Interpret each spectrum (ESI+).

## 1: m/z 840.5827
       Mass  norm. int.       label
     60.082           4   C3H10N+
     86.097          21   C5H12N+
    125.000           9  C2H6O4P+
    139.016           3
    184.074         100
    185.078           6
    198.089          17
    731.547           3
Annotation: Tentative composition C45H83N3O9P+. Estimated probability 0.61. It comes off at 656 s.

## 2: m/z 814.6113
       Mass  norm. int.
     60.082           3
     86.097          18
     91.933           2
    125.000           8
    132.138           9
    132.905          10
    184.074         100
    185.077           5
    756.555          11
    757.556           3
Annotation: Fragments with one fitting formula: 132.138 C7H18NO+, 86.097 C5H12N+. It comes off at 671 s.

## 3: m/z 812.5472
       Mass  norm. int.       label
     59.061           4
     60.082           3
     86.097          26   C5H12N+
     91.932           2
    125.000           9  C2H6O4P+
    132.139          34  C7H18NO+
    132.905          11
    184.074         100
    185.077           3
    812.557           9 precursor
Annotation: Tentative composition C44H79NO10P+. Class: Glycerophospholipids. A better scan would help confirm this. Estimated probability 0.86. It comes off at 674 s.

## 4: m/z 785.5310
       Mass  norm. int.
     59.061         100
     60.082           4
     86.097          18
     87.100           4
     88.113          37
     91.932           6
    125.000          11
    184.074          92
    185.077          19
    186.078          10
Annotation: Fragments with one fitting formula: 88.113 C5H14N+, 86.097 C5H12N+, 59.061 C2H7N2+. It comes off at 686 s.

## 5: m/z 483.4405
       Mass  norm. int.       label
     57.071          84     C4H9+
     59.061          24
     62.889           6
     69.071           6     C5H9+
     71.086         100    C5H11+
     83.050           6    C5H7O+
     83.086           6    C6H11+
     85.102          71    C6H13+
     88.113           6
     89.060          44
     91.927          11
     91.933          30
     99.117           9    C7H15+
    101.060          44   C5H9O2+
    105.052           5
    111.044          32   C6H7O2+
    129.055          44   C6H9O3+
    133.086          26
    147.065          35  C6H11O4+
    201.152           6
    202.023           5
    219.133           6
    283.176          39
    284.181           6
    297.243          30 C18H33O3+
    368.009           6
    438.454           6
    468.547           6
Annotation: Likely formula C30H58O4 ([M+H]+, ion C30H59O4+). Class: Fatty Acyls. Estimated probability 0.75. It comes off at 697 s.
Candidates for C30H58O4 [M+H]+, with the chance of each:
  7% bis(10-methylundecyl) hexanedioate, CC(C)CCCCCCCCCOC(=O)CCCCC(=O)OCCCCCCCCCC(C)C
  4% didodecyl hexanedioate, CCCCCCCCCCCCOC(=O)CCCCC(=O)OCCCCCCCCCCCC
  89% none of these

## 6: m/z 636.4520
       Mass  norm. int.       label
     57.071          10     C4H9+
     59.061          33
     60.045          46   C2H6NO+
     67.055          16     C5H7+
     71.086          13    C5H11+
     74.061          26   C3H8NO+
     91.931          73
     94.863           6
     95.086          30    C7H11+
    102.128           9   C6H16N+
    105.071           6     C8H9+
    109.101           9    C8H13+
    110.147           6
    130.961           7
    184.074           9
    274.152           7
    330.220          81 C18H33ClNO2+
    346.663           7
    362.246          15 C19H37ClNO3+
    568.451          99 C34H63ClNO3+ (loss of CH5ClO)
    569.452          29
    600.479          63 C35H67ClNO4+ (loss of HCl)
    601.472          10
    636.453         100 precursor
Annotation: Tentative composition C35H68Cl2NO4+. Estimated probability 0.54. It comes off at 697 s.

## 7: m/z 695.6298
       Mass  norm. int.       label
     58.066          10    C3H8N+
     59.061          39   C2H7N2+
     60.082           8   C3H10N+
     67.055           4     C5H7+
     69.071           2     C5H9+
     81.070           2     C6H9+
     83.087           3    C6H11+
     91.931          18
     95.086           4    C7H11+
     97.102           3    C7H13+
    100.076           3  C5H10NO+
    100.113           3   C6H14N+
    109.102           2    C8H13+
    144.103          12 C7H14NO2+
    162.112          16 C7H16NO3+
    228.233           7 C14H30NO+
    306.316           6  C21H40N+
    324.328           2 C21H42NO+
    398.366           3 C24H48NO3+
    485.433           3 C28H57N2O4+
    486.432           2
    490.712           2
    534.525           7 C35H68NO2+
    590.550          13 C38H72NO3+
    591.556           3
    651.642           3 C41H83N2O3+ (loss of CO2)
    660.008           2
    695.631         100 precursor
Annotation: Tentative composition C42H83N2O5+. A better scan would help confirm this. Estimated probability 0.75. It comes off at 717 s.

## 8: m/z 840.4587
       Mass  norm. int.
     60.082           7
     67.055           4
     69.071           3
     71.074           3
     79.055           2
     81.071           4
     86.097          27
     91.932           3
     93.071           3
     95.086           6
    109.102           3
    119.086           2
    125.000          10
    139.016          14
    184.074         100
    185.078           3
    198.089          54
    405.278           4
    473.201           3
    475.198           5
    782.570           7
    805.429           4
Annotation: Fragments with one fitting formula: 95.086 C7H11+, 86.097 C5H12N+, 60.082 C3H10N+. It comes off at 731 s.

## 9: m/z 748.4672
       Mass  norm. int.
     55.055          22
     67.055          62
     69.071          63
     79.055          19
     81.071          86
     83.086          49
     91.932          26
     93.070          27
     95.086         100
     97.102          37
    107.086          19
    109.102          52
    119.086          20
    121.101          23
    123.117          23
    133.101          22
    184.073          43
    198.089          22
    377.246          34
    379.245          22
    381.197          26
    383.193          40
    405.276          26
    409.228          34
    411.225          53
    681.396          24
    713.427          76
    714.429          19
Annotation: Fragments with one fitting formula: 123.117 C9H15+, 121.101 C9H13+, 119.086 C9H11+, 109.102 C8H13+, 107.086 C8H11+, 97.102 C7H13+, 95.086 C7H11+, 93.070 C7H9+, 83.086 C6H11+, 81.071 C6H9+, 79.055 C6H7+, 69.071 C5H9+, 67.055 C5H7+, 55.055 C4H7+. It comes off at 743 s.

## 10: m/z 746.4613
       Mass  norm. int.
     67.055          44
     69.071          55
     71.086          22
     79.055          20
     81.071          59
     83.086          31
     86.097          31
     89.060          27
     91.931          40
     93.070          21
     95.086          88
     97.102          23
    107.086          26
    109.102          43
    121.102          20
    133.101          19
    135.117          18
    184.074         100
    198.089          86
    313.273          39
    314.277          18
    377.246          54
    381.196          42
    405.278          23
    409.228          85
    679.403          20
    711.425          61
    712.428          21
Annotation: Neutral losses: H2O + NH3 to 711.425. Fragments with one fitting formula: 135.117 C10H15+, 133.101 C10H13+, 121.102 C9H13+, 109.102 C8H13+, 107.086 C8H11+, 97.102 C7H13+, 95.086 C7H11+, 93.070 C7H9+, 89.060 C4H9O2+, 86.097 C5H12N+, 83.086 C6H11+, 81.071 C6H9+, 79.055 C6H7+, 71.086 C5H11+, 69.071 C5H9+, 67.055 C5H7+. Candidate ion formulas, none certain: C38H69NO11P+ (score 0.09, explains 95%). It comes off at 744 s.

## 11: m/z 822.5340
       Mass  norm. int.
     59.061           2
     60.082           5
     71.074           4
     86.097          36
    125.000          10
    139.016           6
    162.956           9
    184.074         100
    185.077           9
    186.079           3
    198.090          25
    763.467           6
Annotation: Fragments with one fitting formula: 86.097 C5H12N+, 60.082 C3H10N+. It comes off at 757 s.

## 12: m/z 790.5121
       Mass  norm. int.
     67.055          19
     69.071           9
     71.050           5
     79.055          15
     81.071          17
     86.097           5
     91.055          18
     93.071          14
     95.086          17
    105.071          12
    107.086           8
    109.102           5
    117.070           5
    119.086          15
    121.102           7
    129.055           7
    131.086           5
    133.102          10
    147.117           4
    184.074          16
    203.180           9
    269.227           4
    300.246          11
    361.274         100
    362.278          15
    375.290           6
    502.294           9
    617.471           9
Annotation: Fragments with one fitting formula: 133.102 C10H13+, 131.086 C10H11+, 121.102 C9H13+, 119.086 C9H11+, 117.070 C9H9+, 107.086 C8H11+, 105.071 C8H9+, 95.086 C7H11+, 93.071 C7H9+, 91.055 C7H7+, 86.097 C5H12N+, 81.071 C6H9+, 79.055 C6H7+, 69.071 C5H9+, 67.055 C5H7+. It comes off at 758 s.

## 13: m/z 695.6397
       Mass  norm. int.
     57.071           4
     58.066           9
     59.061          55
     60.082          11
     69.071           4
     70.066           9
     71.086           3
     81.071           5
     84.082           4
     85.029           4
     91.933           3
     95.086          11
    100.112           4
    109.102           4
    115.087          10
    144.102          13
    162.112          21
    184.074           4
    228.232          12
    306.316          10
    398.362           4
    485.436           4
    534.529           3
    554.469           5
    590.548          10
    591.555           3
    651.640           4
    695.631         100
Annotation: Fragments with one fitting formula: 115.087 C5H11N2O+, 109.102 C8H13+, 100.112 C6H14N+, 95.086 C7H11+, 85.029 C4H5O2+, 84.082 C5H10N+, 81.071 C6H9+, 71.086 C5H11+, 70.066 C4H8N+, 69.071 C5H9+, 60.082 C3H10N+, 59.061 C2H7N2+, 58.066 C3H8N+, 57.071 C4H9+. It comes off at 760 s.

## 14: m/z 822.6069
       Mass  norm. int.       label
     60.082           4
     71.074           2
     86.097          26   C5H12N+
    125.000          10  C2H6O4P+
    162.956           6
    184.074         100
    185.077           4
    198.089           3
    763.469           4
    764.476           2
Annotation: Tentative composition C47H85NO8P+. It comes off at 761 s.

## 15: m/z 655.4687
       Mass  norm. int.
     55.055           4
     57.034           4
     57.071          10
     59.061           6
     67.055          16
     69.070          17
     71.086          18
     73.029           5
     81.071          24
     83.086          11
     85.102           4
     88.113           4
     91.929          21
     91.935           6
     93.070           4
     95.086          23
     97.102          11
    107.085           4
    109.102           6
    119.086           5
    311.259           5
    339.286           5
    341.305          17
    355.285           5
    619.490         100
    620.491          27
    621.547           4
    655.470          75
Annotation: Fragments with one fitting formula: 109.102 C8H13+, 97.102 C7H13+, 95.086 C7H11+, 83.086 C6H11+, 81.071 C6H9+, 71.086 C5H11+, 69.070 C5H9+, 67.055 C5H7+, 59.061 C2H7N2+, 57.071 C4H9+. It comes off at 762 s.

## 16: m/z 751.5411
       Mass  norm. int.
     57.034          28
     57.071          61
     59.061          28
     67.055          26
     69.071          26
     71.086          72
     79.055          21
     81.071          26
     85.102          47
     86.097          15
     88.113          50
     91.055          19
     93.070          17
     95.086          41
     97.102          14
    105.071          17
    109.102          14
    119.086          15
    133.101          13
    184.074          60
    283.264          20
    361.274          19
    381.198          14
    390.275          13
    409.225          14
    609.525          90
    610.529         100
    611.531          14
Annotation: Tentative composition C43H77NO7P+. What was isolated is the M+1 isotope of that ion. Estimated probability 0.67. It comes off at 765 s.

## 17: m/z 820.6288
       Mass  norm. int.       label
     60.082           3
     86.097          21   C5H12N+
    125.000          11
    146.982           3
    184.074         100
    185.077           6
    820.621           6
Annotation: Tentative composition C45H88N3NaO6P+. This ion alone may not settle the call. Estimated probability 0.56. It comes off at 766 s.

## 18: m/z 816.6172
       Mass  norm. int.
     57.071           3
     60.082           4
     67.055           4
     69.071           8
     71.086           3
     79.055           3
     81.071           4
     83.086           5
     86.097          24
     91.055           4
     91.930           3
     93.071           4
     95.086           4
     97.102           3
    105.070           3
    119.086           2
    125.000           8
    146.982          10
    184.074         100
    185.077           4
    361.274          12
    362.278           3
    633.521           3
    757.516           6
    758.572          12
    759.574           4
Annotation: Fragments with one fitting formula: 86.097 C5H12N+, 83.086 C6H11+, 69.071 C5H9+. It comes off at 767 s.

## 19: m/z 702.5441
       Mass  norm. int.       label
     67.055          23     C5H7+
     69.071          20     C5H9+
     79.055           8     C6H7+
     81.071          34     C6H9+
     83.086          15    C6H11+
     86.097          12   C5H12N+
     93.071           9     C7H9+
     95.086          33    C7H11+
     97.102           9    C7H13+
    107.086           9    C8H11+
    109.102          17    C8H13+
    121.102           9    C9H13+
    123.117           7    C9H15+
    125.000           7  C2H6O4P+
    133.102           6   C10H13+
    135.117           8   C10H15+
    184.074         100
    263.237           6  C18H31O+
    337.274          41 C21H37O3+
    338.277           6
    339.290          18 C21H39O3+
    373.251           7 C20H38O4P+
    403.262          10 C21H40O5P+
    405.277          26 C21H42O5P+
    617.517           5
    635.481           5 C38H68O5P+ (loss of CH9NO2)
    667.507          35 C39H72O6P+ (loss of H2O + NH3)
    668.511          11
Annotation: Tentative composition C39H77NO7P+. A better scan would help confirm this. Estimated probability 0.64. It comes off at 770 s.

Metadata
Organism or sample type: Homo sapiens
Mass spectrometer: Q-Exactive
Preparation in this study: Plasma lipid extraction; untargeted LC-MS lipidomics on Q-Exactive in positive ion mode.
Method: positive mode LC-MS, Q-Exactive
Material: plasma
Clinical group: normal control
Study: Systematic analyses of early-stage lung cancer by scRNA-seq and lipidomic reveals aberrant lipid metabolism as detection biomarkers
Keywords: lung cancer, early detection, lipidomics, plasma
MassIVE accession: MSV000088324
